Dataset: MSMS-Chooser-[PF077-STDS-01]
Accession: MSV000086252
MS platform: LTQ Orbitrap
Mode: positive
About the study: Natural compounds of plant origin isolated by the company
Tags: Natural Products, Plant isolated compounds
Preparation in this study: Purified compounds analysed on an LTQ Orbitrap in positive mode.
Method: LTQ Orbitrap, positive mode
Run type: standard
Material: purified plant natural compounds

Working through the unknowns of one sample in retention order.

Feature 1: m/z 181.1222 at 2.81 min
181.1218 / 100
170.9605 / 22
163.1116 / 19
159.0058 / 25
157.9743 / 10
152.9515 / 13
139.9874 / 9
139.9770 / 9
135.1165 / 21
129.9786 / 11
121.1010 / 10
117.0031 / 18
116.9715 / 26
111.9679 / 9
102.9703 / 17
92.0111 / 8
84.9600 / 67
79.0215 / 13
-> Likely formula C11H16O2 ([M+H]+, ion C11H17O2+). Some main peaks are unassigned, so the spectrum may be mixed.

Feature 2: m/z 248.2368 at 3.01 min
248.2366 / 100 "precursor"
239.2881 / 5
187.9596 / 6
156.1742 / 18 "C10H22N+ (loss of C7H8)"
154.0055 / 4
126.8366 / 4
91.0542 / 62 "C7H7+ benzyl/tropylium"
58.0656 / 13 "C3H8N+ dimethyliminium"
-> [M]+ of C17H30N, probably Benzyl-dimethyl-octylammonium, CCCCCCCC[N+](C)(C)Cc1ccccc1. Confidence 0.76.
Candidates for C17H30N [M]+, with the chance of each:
Benzyl-dimethyl-octylammonium, CCCCCCCC[N+](C)(C)Cc1ccccc1 (0.76)
not listed (0.24)

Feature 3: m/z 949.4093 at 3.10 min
869.4514 / 100 "C44H69O17+ (loss of SO3)"
727.3549 / 7
431.2429 / 9
411.2875 / 22 "C27H39O3+"
393.2784 / 20
287.2002 / 12 "C19H27O2+"
269.1894 / 73 "C19H25O+"
251.1790 / 81 "C19H23+"
209.1321 / 8 "C16H17+"
195.1169 / 10 "C15H15+"
159.1166 / 7 "C12H15+"
157.1012 / 9 "C12H13+"
145.1009 / 9 "C11H13+"
129.0542 / 18 "C6H9O3+"
95.0856 / 7 "C7H11+"
85.0287 / 56 "C4H5O2+"
71.0497 / 32 "C4H7O+"
69.0341 / 7 "C4H5O+"
-> Ion formula probably C44H69O20S+. Confidence 0.68.

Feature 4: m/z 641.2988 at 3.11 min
641.2982 / 38 "precursor"
561.3422 / 61 "C32H49O8+ (loss of SO3)"
499.1993 / 23 "C24H35O9S+"
419.2409 / 29 "C24H35O6+"
287.2003 / 40 "C19H27O2+"
269.1895 / 100 "C19H25O+"
251.1791 / 53 "C19H23+"
241.1954 / 9 "C18H25+"
209.1322 / 10 "C16H17+"
195.1165 / 12 "C15H15+"
159.1162 / 11 "C12H15+"
157.1005 / 9 "C12H13+"
155.0853 / 10 "C12H11+"
145.1012 / 16 "C11H13+"
139.0752 / 15 "C8H11O2+"
131.0854 / 11 "C10H11+"
95.0856 / 15 "C7H11+"
73.0289 / 14 "C3H5O2+"
-> Likely formula C32H48O11S ([M+H]+, ion C32H49O11S+). Confidence 0.73.

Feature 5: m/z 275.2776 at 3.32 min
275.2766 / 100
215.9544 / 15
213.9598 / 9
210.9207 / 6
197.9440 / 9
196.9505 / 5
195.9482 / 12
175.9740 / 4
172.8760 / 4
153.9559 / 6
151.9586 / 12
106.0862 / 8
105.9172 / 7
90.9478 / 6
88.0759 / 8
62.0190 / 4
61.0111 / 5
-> No formula scored well. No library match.

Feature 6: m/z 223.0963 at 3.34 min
200.9718 / 10
200.9535 / 3
180.9838 / 8
179.9528 / 3
177.9561 / 7
177.0544 / 29 "C10H9O3+ (loss of C2H6O)"
172.9578 / 4
170.9616 / 3
156.9622 / 4
155.9743 / 10
154.9468 / 9
151.9586 / 3
149.0231 / 100 "C8H5O3+ (loss of C4H10O)"
92.0112 / 3
84.9600 / 4
71.9297 / 4
62.0191 / 37
61.0111 / 6
-> [M+H]+ of C12H14O4, probably Diethyl phthalate, CCOC(=O)c1ccccc1C(=O)OCC. Likely class: Benzene and substituted derivatives. Confidence 0.89.
Candidates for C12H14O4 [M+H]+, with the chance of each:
Diethyl phthalate, CCOC(=O)c1ccccc1C(=O)OCC (0.89)
3,3-diethoxy-2-benzofuran-1-one, CCOC1(OCC)OC(=O)c2ccccc21 (0.05)
not listed (0.06)

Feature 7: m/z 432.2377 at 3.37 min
432.2383 / 15 "precursor"
387.1790 / 22 "C22H27O6+ (loss of C2H7N)"
357.1445 / 3
345.7969 / 2
290.1818 / 3
267.1217 / 7 "C14H19O5+"
231.1423 / 3
179.0396 / 2
147.0647 / 4
129.0536 / 3
121.0645 / 31 "C8H9O+"
119.0483 / 3
111.0438 / 5 "C6H7O2+"
109.9372 / 3
105.0697 / 100 "C8H9+"
93.0698 / 6 "C7H9+"
81.0337 / 3
69.0339 / 6 "C4H5O+"
-> Ion formula probably C24H34NO6+. Confidence 0.85.

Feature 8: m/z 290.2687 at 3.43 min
290.2685 / 100 "precursor"
242.2469 / 32 "C15H32NO+ (loss of CH4O2)"
122.0809 / 6 "C4H12NO3+"
96.8773 / 5
92.0039 / 6
88.0760 / 17 "C4H10NO+"
79.0216 / 7
60.0784 / 6
58.0658 / 7 "C3H8N+"
-> [M+H]+ of C16H35NO3; a weak lead is N,N-bis(2-hydroxyethyl)dodecan-1-amine oxide, CCCCCCCCCCCC[N+]([O-])(CCO)CCO or something close to it. Confidence 0.63.
Candidates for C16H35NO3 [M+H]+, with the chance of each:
N,N-bis(2-hydroxyethyl)dodecan-1-amine oxide, CCCCCCCCCCCC[N+]([O-])(CCO)CCO (0.63)
not listed (0.37)
